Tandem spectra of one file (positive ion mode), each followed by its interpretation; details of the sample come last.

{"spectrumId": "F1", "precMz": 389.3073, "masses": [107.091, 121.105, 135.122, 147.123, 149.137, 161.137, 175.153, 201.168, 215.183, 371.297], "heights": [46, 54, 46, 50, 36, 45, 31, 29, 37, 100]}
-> Ion formula C25H41O3+; adduct and structure open. A better scan would help confirm this. Much of the strong signal is not assigned to this ion. Eluted at 421 s.

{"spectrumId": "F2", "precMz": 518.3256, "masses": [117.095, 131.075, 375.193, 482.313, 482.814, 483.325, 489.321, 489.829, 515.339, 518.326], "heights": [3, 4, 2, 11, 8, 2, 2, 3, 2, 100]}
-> Ion formula probably C26H49NO7P+. A better scan would help confirm this. Eluted at 425 s.

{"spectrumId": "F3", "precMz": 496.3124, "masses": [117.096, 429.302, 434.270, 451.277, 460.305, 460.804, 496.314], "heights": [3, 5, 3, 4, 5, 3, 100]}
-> Ion formula probably C26H43N2O7+. What was isolated is the M+1 isotope of that ion. Eluted at 429 s.

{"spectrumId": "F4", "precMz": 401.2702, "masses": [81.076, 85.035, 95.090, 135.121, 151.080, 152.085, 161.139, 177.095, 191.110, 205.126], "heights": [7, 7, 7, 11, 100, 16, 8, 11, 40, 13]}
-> Ion formula probably C25H37O4+. Much of the strong signal is not assigned to this ion. Eluted at 430 s.

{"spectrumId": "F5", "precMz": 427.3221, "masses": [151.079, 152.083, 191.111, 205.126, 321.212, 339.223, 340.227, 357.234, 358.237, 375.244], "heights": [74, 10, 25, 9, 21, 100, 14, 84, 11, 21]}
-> Ion formula probably C28H43O3+. Much of the strong signal is not assigned to this ion. Eluted at 433 s.

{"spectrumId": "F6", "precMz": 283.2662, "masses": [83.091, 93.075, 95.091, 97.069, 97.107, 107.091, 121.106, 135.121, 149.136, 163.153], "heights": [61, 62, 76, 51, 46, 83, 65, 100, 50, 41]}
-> Ion formula probably C18H35O2+. A better scan would help confirm this. Much of the strong signal is not assigned to this ion. Eluted at 434 s.

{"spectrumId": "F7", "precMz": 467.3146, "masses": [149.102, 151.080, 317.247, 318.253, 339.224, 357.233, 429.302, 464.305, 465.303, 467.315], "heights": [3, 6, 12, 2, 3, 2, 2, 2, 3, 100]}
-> Ion formula probably C28H44NaO4+. A better scan would help confirm this. Eluted at 434 s.

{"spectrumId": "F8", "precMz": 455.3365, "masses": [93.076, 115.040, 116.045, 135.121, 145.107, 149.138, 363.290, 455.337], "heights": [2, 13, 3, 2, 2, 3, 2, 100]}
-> Likely formula C24H48O6 ([M+Na]+, ion C24H48NaO6+). A better scan would help confirm this. Eluted at 439 s.
Assigned peaks: 115.040: C5H7O3+ | 455.337: C24H48NaO6+ precursor

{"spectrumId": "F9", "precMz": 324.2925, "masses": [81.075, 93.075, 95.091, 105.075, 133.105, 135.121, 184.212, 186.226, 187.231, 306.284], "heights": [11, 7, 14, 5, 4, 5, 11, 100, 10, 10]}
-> Ion formula C20H38NO2+; adduct and structure open. Much of the strong signal is not assigned to this ion. Eluted at 442 s.

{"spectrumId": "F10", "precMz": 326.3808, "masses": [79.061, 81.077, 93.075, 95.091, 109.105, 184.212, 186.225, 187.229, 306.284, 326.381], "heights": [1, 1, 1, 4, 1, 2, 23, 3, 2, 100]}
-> Ion formula probably C22H48N+. Eluted at 444 s.

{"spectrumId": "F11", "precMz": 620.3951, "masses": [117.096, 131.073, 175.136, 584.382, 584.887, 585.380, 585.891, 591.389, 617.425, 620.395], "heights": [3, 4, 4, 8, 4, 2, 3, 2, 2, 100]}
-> Candidate ion formulas, none certain: C31H59NO9P+ (score 0.13, explains 63%). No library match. Eluted at 449 s.

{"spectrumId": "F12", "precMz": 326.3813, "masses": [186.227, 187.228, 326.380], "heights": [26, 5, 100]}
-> Ion formula C22H48N+; adduct and structure open. A better scan would help confirm this. Eluted at 456 s.

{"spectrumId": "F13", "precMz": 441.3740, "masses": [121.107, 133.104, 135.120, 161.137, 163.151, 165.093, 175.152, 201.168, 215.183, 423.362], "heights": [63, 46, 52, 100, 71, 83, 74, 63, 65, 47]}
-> Ion formula C30H49O2+; adduct and structure open. Much of the strong signal is not assigned to this ion. Eluted at 457 s.

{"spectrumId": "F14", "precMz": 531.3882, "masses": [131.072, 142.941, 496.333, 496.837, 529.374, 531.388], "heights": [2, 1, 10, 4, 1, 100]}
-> Ion formula probably C27H56NaO8+. This ion alone may not settle the call. Eluted at 459 s.

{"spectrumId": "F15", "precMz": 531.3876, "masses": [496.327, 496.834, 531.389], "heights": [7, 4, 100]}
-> Ion formula probably C27H56NaO8+. This ion alone may not settle the call. Eluted at 461 s.

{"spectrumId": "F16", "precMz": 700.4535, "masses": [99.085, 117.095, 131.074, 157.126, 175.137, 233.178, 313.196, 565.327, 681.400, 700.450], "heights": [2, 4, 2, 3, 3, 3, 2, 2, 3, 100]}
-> No confident formula. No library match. Eluted at 475 s.

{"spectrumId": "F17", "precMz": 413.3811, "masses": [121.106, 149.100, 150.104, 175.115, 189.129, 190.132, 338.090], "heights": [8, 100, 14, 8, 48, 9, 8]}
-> Ion formula probably C29H49O+. A better scan would help confirm this. Eluted at 482 s.

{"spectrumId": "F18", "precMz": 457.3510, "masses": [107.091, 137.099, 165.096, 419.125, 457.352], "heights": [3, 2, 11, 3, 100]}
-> Ion formula probably C26H49O6+. A better scan would help confirm this. Eluted at 483 s.

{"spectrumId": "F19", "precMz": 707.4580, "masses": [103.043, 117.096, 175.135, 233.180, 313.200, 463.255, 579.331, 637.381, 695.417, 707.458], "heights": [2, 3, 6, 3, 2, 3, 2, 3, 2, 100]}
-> Ion formula probably C34H68NaO13+. A better scan would help confirm this. Eluted at 488 s.
Assigned peaks: 463.255: C20H40NaO10+ | 637.381: C29H58NaO13+ (C5H10 lost) | 707.458: C34H68NaO13+ precursor

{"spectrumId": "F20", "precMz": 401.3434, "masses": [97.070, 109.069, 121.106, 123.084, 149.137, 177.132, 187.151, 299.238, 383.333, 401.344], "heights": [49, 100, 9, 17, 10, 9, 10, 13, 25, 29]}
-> Likely formula C27H44O2 ([M+H]+, ion C27H45O2+). Much of the strong signal is not assigned to this ion. Eluted at 491 s.

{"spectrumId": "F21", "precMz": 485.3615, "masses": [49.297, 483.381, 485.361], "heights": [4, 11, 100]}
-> Ion formula C29H50NaO4+; adduct and structure open. This ion alone may not settle the call. Eluted at 497 s.

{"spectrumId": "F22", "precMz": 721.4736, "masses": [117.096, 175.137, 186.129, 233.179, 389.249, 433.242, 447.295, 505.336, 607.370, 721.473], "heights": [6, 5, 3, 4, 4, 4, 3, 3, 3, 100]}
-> No confident formula. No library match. Eluted at 515 s.

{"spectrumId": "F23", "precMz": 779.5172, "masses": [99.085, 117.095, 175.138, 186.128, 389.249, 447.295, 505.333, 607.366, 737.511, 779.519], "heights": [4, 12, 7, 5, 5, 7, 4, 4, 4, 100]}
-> Neutral losses: C2H2O to 737.511. No confident formula. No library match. Eluted at 536 s.

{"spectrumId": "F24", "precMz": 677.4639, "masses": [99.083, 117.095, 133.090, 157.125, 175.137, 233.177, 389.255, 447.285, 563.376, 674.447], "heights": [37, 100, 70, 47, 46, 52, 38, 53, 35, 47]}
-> No confident formula. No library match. Eluted at 546 s.

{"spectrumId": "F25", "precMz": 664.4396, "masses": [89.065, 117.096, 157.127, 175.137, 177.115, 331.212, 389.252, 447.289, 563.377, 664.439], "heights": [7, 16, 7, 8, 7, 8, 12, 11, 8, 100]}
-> Ion formula probably C30H66NO12S+. The call may need more than this one scan. Eluted at 548 s.

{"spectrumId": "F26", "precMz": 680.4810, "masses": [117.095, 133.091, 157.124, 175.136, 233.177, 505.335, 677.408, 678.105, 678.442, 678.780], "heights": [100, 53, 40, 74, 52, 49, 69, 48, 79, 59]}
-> No confident formula. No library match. Eluted at 558 s.

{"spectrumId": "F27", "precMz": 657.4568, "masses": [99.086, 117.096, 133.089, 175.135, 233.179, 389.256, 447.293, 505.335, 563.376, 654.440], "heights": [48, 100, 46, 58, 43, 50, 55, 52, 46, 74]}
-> Ion formula probably C34H66NaO10+. The call may need more than this one scan. Much of the strong signal is not assigned to this ion. Eluted at 573 s.

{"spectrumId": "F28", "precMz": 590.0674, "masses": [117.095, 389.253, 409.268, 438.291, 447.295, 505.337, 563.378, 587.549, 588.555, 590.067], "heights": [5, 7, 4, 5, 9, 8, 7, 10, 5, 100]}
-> Likely inorganic or metal-containing ion. A better scan would help confirm this. Eluted at 605 s.

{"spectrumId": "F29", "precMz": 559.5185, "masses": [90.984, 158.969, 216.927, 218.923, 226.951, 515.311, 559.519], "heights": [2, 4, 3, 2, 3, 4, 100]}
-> Likely inorganic or metal-containing ion. Eluted at 696 s.

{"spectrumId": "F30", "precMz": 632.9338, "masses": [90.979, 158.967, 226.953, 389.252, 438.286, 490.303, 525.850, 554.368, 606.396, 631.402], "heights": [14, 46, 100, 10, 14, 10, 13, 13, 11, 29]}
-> Likely inorganic or metal-containing ion. A better scan would help confirm this. Eluted at 711 s.

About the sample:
Source: Mus musculus
Mass spectrometer: impact
Health: Chagas disease (infected)
Time: day 3 post-infection
Latitude and longitude as deposited: 32.84 N, 117.26 W
Material: feces
Infection phase: post
Extract: 50% methanol
Treatment: Trypanosoma cruzi infection (CL+Luc)
Method: LC-MS C18 positive ESI, maXis Impact
Tags: Chagas, fecal, Trypanosoma cruzi
